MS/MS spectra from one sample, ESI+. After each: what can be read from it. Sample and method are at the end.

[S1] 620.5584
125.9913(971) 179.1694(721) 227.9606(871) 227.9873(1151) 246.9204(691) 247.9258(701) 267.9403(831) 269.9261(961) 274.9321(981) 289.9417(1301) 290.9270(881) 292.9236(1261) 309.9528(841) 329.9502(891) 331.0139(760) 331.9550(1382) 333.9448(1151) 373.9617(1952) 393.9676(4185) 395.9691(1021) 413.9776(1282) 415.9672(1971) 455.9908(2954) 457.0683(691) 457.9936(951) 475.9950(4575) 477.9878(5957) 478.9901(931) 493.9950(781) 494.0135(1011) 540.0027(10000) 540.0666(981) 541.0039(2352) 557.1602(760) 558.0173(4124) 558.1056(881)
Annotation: Likely inorganic or metal-containing ion. Estimated probability 0.80. tR 662 s.

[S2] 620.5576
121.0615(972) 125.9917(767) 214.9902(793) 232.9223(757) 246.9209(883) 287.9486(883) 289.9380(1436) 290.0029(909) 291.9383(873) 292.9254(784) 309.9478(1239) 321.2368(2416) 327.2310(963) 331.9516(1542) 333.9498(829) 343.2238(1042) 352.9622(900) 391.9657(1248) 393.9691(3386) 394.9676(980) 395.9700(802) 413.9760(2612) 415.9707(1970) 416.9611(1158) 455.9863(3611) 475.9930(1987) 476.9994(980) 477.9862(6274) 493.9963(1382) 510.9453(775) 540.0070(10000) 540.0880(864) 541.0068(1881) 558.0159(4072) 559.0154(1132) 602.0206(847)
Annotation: Likely inorganic or metal-containing ion. Estimated probability 0.80. tR 886 s.

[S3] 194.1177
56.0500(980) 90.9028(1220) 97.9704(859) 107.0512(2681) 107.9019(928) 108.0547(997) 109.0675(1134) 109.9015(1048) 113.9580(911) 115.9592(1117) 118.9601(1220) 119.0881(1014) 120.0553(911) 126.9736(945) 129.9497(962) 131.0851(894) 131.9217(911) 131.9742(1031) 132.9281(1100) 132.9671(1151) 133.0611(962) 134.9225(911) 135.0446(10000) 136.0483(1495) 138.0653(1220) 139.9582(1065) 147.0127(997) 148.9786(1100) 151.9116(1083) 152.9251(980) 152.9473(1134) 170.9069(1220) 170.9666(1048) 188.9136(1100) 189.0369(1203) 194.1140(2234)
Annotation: Tentative composition C11H16NO2+. Some main peaks are unassigned, so the spectrum may be mixed. tR 744 s.

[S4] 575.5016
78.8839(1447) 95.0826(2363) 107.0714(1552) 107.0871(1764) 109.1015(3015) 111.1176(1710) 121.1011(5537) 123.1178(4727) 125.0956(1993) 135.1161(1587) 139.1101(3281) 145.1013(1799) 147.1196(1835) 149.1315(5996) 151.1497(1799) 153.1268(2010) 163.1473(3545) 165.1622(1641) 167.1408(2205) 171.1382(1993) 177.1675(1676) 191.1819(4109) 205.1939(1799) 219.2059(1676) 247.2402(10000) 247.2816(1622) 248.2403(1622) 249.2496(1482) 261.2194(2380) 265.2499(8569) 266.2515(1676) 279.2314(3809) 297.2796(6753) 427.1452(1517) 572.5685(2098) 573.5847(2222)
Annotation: Low-mass fragments fit 151.1497 C11H19+, 123.1178 C9H15+, 111.1176 C8H15+, 107.0871 C8H11+. Formula: undetermined. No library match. tR 651 s.

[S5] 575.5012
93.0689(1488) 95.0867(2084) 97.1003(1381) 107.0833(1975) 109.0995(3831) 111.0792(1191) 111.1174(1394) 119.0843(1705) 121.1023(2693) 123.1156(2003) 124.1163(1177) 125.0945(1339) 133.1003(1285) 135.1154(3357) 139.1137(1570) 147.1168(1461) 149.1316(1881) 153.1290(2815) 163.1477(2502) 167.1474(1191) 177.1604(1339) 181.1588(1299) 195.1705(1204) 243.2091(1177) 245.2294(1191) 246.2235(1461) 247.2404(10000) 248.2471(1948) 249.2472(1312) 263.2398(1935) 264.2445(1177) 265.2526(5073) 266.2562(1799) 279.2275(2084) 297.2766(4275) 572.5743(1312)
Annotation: Low-mass fragments fit 139.1137 C9H15O+, 121.1023 C9H13+, 111.1174 C8H15+, 97.1003 C7H13+, 95.0867 C7H11+. Formula: undetermined. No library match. tR 893 s.

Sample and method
Species: Homo sapiens
Acquired on: maXis
Study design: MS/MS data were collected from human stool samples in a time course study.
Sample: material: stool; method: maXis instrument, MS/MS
Study: Human Stool Study from Human Stool
